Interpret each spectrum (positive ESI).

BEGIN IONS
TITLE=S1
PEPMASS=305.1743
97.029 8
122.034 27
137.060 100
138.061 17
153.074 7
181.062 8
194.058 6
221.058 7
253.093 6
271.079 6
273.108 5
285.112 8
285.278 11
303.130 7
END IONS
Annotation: Tentative composition C18H25O4+. Retention time: 2.2 min.
Peak formulas, by exact mass: m/z 137.060 C8H9O2+ | m/z 97.029 C5H5O2+
Structure candidates for C18H24O4 [M+H]+, most likely first: COc1cc(CCC(=O)C(C)(C)C(=O)C2(C)CC2)ccc1O (0.12) | not listed (0.88)

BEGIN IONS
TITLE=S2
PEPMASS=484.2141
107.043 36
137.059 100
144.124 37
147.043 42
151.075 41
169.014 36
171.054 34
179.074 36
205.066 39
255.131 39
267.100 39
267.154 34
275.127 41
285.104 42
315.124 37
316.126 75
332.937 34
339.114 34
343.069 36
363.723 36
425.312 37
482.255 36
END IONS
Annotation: Tentative composition C21H35NNaO10+. This ion alone may not settle the call. Retention time: 2.6 min.
Peak formulas, by exact mass: m/z 275.127 C14H20NaO4+ | m/z 267.154 C13H24NaO4+ | m/z 169.014 C7H5O5+ | m/z 151.075 C9H11O2+ | m/z 147.043 C9H7O2+ | m/z 137.059 C8H9O2+

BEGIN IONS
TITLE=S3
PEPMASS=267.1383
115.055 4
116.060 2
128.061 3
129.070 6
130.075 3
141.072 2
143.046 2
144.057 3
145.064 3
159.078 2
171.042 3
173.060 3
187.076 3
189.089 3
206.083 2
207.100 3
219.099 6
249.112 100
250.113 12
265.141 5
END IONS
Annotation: Reads as metal adduct ion. Retention time: 2.7 min.

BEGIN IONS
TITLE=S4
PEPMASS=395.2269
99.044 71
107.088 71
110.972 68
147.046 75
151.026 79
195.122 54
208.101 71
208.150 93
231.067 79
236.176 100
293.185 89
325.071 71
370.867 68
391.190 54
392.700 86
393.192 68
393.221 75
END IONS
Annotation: Tentative composition C18H35O9+. This ion alone may not settle the call. Retention time: 3.1 min.

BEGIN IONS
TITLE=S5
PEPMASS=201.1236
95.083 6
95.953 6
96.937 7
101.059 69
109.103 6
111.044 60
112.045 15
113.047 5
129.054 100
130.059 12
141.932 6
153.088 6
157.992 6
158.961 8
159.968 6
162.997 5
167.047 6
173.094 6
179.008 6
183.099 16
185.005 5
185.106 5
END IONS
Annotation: Tentative composition C9H17N2O3+. Retention time: 3.4 min.
Peak formulas, by exact mass: m/z 129.054 C6H9O3+ loss of C3H8N2 | m/z 111.044 C6H7O2+ loss of C3H10N2O | m/z 101.059 C5H9O2+ | m/z 95.083 C7H11+

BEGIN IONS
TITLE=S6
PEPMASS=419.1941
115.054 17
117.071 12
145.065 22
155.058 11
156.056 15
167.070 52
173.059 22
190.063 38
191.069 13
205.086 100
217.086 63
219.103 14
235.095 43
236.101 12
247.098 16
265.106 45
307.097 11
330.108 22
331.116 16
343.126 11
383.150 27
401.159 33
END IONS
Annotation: Reads as metal adduct ion. Retention time: 3.6 min.

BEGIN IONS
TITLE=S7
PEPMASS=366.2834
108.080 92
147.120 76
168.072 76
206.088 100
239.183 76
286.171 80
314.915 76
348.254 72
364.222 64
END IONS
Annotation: The ion is C18H40NO6+. This scan alone may not settle the call. Retention time: 4.5 min.

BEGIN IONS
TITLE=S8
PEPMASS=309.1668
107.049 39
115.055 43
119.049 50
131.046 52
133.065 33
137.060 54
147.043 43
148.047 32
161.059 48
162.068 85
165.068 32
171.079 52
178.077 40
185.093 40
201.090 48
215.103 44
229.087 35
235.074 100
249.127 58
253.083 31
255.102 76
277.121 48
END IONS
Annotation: Tentative composition C17H25O5+. This spectrum alone may not be enough to confirm it. Retention time: 4.8 min.
Peak formulas, by exact mass: m/z 229.087 C14H13O3+ loss of C3H12O2 | m/z 215.103 C14H15O2+ loss of C3H10O3 | m/z 165.068 C13H9+ | m/z 161.059 C10H9O2+ | m/z 147.043 C9H7O2+ | m/z 137.060 C8H9O2+ | m/z 133.065 C9H9O+ | m/z 131.046 C9H7O+ | m/z 119.049 C8H7O+ | m/z 115.055 C9H7+ | m/z 107.049 C7H7O+

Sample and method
Source: Homo sapiens
Instrument: maXis
Preparation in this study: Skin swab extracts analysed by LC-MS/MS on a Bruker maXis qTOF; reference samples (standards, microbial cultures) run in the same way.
Material: skin swab
Project: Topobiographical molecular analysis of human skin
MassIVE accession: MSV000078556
